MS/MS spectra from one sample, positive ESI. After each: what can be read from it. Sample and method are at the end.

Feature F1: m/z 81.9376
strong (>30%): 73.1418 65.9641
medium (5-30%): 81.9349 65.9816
Likely inorganic or metal-containing ion. This scan alone may not settle the call. RT 23.2 min.

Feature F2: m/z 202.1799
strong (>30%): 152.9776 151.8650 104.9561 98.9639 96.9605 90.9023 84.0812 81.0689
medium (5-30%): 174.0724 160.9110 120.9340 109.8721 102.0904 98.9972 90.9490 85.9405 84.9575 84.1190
Likely formula C11H23NO2 ([M+H]+, ion C11H24NO2+). Much of the strong signal is not assigned to this ion. RT 23.2 min.

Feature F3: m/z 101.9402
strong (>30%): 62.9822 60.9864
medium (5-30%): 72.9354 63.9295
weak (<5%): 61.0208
Likely inorganic or metal-containing ion. RT 23.2 min.

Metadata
Species: Homo sapiens
Acquired on: 6540 Q-TOF LC/MS
Material: MAIT cells (CD161+ TCR Va7.2+), intracellular extract
Treatment: unstimulated control
Time: 16 h
Study: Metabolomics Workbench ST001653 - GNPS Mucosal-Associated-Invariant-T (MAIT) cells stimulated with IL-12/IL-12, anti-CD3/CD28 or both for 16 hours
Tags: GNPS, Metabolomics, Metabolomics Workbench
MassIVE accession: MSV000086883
